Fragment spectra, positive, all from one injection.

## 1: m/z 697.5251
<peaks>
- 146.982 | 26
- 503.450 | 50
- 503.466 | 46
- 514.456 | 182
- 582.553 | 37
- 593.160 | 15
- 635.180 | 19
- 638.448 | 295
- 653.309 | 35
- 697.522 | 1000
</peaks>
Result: Tentative composition C37H75N2NaO6P+. A better scan would help confirm this. Eluted at 5.2 min.

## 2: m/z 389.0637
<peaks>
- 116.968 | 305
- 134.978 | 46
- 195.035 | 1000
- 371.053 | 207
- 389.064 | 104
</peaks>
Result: Possibly a dimer of the ion at 195.035. Precursor loses H2O to 371.053. Eluted at 5.3 min.

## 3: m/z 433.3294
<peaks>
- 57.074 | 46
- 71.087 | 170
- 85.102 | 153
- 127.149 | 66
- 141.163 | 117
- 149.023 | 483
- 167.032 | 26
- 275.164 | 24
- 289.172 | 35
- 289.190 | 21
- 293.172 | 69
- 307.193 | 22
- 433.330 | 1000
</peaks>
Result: Likely formula C27H44O4 ([M+H]+, ion C27H45O4+). A better scan would help confirm this. Eluted at 5.2 min.
Assigned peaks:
  127.149: C9H19+
  149.023: C8H5O3+
  275.164: C17H23O3+
  433.330: C27H45O4+ precursor
Possible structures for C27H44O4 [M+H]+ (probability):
  2-O-decyl 1-O-nonyl benzene-1,2-dicarboxylate, CCCCCCCCCCOC(=O)c1ccccc1C(=O)OCCCCCCCCC (0.06)
  C=CC(C)(C)OC(=O)C(C)C1CCC2C3C(O)CC4CC(O)CCC4(C)C3CCC12C (0.04)
  something else (0.90)

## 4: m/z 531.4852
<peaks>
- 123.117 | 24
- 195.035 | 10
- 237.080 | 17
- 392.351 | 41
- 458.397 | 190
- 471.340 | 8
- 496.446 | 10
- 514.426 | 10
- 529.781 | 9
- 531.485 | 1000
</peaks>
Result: Small ions: 123.117 C9H15+. Tentative formulas, best first: C34H63N2O2+ 0.27. Eluted at 5.4 min.

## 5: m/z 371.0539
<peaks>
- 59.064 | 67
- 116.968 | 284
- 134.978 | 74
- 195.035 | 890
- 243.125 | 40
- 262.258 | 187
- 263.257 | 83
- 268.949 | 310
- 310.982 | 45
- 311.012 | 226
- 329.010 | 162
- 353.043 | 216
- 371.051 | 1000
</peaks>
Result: Likely metal adduct ion. A better scan would help confirm this. Eluted at 5.3 min.

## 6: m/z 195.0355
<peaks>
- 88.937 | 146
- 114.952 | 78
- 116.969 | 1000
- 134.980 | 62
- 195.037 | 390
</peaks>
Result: Likely inorganic or metal-containing ion. Eluted at 5.1 min.

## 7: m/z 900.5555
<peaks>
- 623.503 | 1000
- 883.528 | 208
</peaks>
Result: Tentatively the lipid PI 38:6 (C47H79O13P, [M+NH4]+). Eluted at 5.4 min.

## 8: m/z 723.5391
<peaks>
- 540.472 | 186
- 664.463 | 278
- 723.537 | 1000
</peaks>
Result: Tentative composition C39H77N2NaO6P+. A better scan would help confirm this. Eluted at 5.3 min.

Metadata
Sample origin: Mus musculus
Method: positive ion mode
Health: diabetic
Genotype: db/db diabetic
Material: Plasma
Study: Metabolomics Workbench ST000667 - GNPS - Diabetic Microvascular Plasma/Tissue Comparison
